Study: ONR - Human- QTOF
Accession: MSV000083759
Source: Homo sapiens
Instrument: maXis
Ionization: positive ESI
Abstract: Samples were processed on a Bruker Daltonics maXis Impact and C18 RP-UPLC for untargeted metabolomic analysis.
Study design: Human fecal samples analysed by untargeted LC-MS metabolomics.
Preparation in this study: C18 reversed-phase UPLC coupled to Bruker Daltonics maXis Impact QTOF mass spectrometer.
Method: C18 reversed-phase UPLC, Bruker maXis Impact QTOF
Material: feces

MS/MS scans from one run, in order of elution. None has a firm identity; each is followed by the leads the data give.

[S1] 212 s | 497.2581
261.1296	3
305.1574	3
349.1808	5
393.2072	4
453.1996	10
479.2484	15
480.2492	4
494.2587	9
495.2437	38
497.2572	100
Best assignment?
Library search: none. Formula candidates: C30H33N4O3+ (81% of fragment height). Mass differences fit H2O to 479.2484.

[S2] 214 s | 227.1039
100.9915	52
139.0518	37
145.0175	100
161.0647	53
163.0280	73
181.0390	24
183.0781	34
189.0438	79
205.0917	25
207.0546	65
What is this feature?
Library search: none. Formula candidates: C10H15N2O4+ (48% of fragment height).

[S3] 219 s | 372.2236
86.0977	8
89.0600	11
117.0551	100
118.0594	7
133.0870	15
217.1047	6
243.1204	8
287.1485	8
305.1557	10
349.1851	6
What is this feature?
Tentative composition C15H34NO9+. Class: Carboxylic acids and derivatives. Estimated probability 0.68.
Peaks: 89.0600 = C4H9O2+; 117.0551 = C5H9O3+; 133.0870 = C6H13O3+; 287.1485 = C14H23O6+ (CH11NO3 lost)
Structure candidates for C15H30O9 [M+NH4]+, most likely first: O=C(O)CCOCCOCCOCCOCCOCCOCCO, p=0.47; COCC(=O)OCCOCCOCCOCCOCCOCCO, p=0.05; COC(=O)COCCOCCOCCOCCOCCOCCO, p=0.04; something else, p=0.44

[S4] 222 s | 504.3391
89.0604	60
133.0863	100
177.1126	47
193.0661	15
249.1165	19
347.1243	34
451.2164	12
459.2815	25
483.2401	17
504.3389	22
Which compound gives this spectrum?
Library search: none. Formula candidates: C26H50NO6S+ (66% of fragment height). Mass differences fit C2H7N to 459.2815. By mass alone: 89.0604 C4H9O2+.

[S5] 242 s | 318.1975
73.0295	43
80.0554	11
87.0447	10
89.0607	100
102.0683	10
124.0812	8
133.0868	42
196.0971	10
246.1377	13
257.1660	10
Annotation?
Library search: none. No formula scored well. By mass alone: 89.0607 C4H9O2+, 87.0447 C4H7O2+, 73.0295 C3H5O2+.

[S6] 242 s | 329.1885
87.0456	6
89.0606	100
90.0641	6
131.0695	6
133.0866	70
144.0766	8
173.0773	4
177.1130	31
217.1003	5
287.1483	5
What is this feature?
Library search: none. No formula scored well. By mass alone: 89.0606 C4H9O2+, 87.0456 C4H7O2+.

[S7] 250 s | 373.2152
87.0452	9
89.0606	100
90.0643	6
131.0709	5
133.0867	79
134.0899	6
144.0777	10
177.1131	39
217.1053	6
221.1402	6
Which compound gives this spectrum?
Reads as magnesium adduct ion (MgC17H35NO4S+). Estimated probability 0.54.

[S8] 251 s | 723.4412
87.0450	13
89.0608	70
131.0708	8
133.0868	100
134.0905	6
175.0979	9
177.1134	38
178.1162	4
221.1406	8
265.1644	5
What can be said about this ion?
Tentatively HO-PEG16-OH, OCCOCCOCCOCCOCCOCCOCCOCCOCCOCCOCCOCCOCCOCCOCCOCCO (C32H66O17, [M+H]+). Class: Organooxygen compounds. Estimated probability 0.69.
Peaks: 87.0450 = C4H7O2+; 89.0608 = C4H9O2+; 131.0708 = C6H11O3+; 133.0868 = C6H13O3+; 175.0979 = C8H15O4+; 177.1134 = C8H17O4+; 221.1406 = C10H21O5+; 265.1644 = C12H25O6+
Structure candidates for C32H66O17 [M+H]+, most likely first: HO-PEG16-OH, OCCOCCOCCOCCOCCOCCOCCOCCOCCOCCOCCOCCOCCOCCOCCOCCO, p=0.69; something else, p=0.31

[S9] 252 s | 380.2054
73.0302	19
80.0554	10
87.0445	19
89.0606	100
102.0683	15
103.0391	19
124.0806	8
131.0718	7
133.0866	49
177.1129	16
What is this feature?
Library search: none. Formula candidates: C20H30NO6+ (88% of fragment height); C15H30N3O8+ (84% of fragment height). By mass alone: 103.0391 C4H7O3+, 89.0606 C4H9O2+, 87.0445 C4H7O2+, 73.0302 C3H5O2+.

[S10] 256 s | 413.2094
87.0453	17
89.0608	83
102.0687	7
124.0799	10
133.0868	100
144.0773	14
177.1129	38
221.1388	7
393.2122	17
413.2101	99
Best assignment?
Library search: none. No formula scored well. By mass alone: 89.0608 C4H9O2+, 87.0453 C4H7O2+.

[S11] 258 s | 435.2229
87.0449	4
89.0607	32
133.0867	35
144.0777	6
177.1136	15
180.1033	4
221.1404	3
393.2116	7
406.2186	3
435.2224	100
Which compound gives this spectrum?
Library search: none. No formula scored well. Mass differences fit C2H2O to 393.2116. By mass alone: 89.0607 C4H9O2+, 87.0449 C4H7O2+.

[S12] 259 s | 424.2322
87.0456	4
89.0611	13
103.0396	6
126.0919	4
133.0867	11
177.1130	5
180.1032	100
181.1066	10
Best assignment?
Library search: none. Formula candidates: C22H34NO7+ (90% of fragment height). By mass alone: 103.0396 C4H7O3+, 89.0611 C4H9O2+.

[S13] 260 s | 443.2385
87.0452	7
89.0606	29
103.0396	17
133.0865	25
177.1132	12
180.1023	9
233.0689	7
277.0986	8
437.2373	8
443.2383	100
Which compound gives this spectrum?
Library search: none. No formula scored well. By mass alone: 103.0396 C4H7O3+, 89.0606 C4H9O2+, 87.0452 C4H7O2+.

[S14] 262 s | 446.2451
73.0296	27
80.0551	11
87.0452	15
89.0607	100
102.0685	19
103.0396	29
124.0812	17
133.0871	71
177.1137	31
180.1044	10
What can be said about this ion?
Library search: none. Formula candidates: C21H36NO9+ (81% of fragment height). By mass alone: 103.0396 C4H7O3+, 89.0607 C4H9O2+, 87.0452 C4H7O2+, 73.0296 C3H5O2+.

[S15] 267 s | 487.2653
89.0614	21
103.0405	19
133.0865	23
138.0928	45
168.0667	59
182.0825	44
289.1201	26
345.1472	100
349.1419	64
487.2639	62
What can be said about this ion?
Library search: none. No formula scored well. By mass alone: 89.0614 C4H9O2+.

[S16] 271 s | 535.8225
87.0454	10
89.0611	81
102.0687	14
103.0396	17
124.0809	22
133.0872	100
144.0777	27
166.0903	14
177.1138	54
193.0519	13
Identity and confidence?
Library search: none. No formula scored well. By mass alone: 103.0396 C4H7O3+, 89.0611 C4H9O2+, 87.0454 C4H7O2+.

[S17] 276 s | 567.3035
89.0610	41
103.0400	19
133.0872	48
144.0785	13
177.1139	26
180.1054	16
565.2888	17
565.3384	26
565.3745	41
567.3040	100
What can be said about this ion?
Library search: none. No formula scored well. By mass alone: 89.0610 C4H9O2+.

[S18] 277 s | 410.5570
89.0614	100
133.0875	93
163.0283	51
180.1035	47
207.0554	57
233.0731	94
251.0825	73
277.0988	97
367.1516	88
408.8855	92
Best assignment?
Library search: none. No formula scored well. By mass alone: 89.0614 C4H9O2+.

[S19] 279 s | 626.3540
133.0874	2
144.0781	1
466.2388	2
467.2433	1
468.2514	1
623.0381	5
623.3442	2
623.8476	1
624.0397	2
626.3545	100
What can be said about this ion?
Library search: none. No formula scored well.

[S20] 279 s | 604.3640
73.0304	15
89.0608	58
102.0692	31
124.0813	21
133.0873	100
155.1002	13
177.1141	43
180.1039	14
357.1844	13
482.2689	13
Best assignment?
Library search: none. Formula candidates: C30H55NO9P+ (91% of fragment height). By mass alone: 89.0608 C4H9O2+, 73.0304 C3H5O2+.

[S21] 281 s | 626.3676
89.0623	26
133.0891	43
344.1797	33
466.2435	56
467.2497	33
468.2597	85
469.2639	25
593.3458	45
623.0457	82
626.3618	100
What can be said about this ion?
Likely formula C34H48N4O7 ([M+H]+, ion C34H49N4O7+). What was isolated is the M+1 isotope of that ion. Estimated probability 0.71.

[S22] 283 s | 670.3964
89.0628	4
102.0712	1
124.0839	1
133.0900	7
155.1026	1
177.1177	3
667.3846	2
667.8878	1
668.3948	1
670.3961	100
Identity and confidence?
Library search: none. No formula scored well.

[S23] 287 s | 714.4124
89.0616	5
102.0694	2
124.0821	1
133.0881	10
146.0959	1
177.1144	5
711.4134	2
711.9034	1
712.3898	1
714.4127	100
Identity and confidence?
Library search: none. No formula scored well. By mass alone: 89.0616 C4H9O2+.

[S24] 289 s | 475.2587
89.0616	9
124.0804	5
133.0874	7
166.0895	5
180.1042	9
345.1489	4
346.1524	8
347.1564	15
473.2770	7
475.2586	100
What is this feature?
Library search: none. No formula scored well. By mass alone: 89.0616 C4H9O2+.

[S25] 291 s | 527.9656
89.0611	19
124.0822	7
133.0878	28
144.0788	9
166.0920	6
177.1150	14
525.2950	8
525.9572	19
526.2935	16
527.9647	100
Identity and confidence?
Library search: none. No formula scored well. By mass alone: 89.0611 C4H9O2+.

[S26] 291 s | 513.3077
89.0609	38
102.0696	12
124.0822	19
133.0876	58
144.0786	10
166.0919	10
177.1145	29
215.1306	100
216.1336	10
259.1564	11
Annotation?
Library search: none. No formula scored well. By mass alone: 89.0609 C4H9O2+.

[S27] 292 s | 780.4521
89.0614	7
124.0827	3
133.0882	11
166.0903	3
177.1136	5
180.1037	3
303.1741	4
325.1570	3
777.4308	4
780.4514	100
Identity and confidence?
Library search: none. No formula scored well. By mass alone: 89.0614 C4H9O2+.

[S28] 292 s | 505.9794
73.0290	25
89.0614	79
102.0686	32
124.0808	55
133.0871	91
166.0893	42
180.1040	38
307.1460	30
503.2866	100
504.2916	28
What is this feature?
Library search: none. No formula scored well. By mass alone: 89.0614 C4H9O2+, 73.0290 C3H5O2+.

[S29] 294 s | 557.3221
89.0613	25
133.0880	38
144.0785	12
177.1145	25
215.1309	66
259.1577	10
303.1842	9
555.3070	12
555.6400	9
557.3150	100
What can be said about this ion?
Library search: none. No formula scored well. By mass alone: 89.0613 C4H9O2+.

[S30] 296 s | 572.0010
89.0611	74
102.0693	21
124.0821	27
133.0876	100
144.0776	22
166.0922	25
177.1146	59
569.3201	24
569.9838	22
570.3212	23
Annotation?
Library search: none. No formula scored well. By mass alone: 89.0611 C4H9O2+.
